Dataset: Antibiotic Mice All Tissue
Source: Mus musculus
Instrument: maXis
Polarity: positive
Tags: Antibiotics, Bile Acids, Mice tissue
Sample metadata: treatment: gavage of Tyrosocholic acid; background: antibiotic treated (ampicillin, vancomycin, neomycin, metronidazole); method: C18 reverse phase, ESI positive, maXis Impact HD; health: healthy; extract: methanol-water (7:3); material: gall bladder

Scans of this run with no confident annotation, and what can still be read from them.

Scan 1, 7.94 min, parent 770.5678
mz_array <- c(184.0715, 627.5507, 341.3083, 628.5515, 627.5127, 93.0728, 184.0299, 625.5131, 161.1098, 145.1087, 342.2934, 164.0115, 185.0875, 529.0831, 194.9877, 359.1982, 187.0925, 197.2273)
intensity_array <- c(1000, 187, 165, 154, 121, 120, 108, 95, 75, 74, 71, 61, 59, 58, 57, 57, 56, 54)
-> Tentative composition C43H81NO8P+.
Fragment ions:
  197.2273 C14H29+
  341.3083 C24H39N+•

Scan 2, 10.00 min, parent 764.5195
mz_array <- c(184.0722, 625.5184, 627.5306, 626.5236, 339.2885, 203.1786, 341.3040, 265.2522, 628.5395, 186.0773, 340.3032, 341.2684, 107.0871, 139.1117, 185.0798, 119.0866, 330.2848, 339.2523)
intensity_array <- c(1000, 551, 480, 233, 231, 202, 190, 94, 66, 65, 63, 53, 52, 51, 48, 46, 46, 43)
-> Tentative composition C43H75NO8P+. Likely class: Glycerophospholipids.
Fragment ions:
  139.1117 C9H15O+
  185.0798 C9H13O4+
  203.1786 C15H23+
  265.2522 C18H33O+
  339.2523 C20H35O4+
  339.2885 C21H39O3+
  341.2684 C20H37O4+
  341.3040 C21H41O3+
  625.5184 C41H69O4+
  627.5306 C41H71O4+

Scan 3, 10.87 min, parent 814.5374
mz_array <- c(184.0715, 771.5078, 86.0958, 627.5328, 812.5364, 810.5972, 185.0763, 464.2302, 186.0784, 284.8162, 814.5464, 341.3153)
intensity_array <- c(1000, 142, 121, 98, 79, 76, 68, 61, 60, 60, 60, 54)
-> Tentative composition C45H78NNaO8P+. Another ion of the same compound would help confirm this.
Fragment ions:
  86.0958 C5H12N+

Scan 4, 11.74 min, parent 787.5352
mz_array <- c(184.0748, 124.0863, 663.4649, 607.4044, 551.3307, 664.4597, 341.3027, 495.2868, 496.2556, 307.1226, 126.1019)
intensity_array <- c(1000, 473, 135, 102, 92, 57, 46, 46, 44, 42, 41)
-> Tentative composition C42H77NO10P+. What was isolated is the M+1 isotope of that ion.

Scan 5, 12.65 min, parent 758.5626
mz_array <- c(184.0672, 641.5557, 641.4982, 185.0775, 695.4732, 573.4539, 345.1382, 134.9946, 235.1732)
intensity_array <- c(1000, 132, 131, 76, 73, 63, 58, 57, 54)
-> Tentative composition C42H81NO8P+. A better scan would help confirm this. Much of the strong signal is not assigned to this ion.
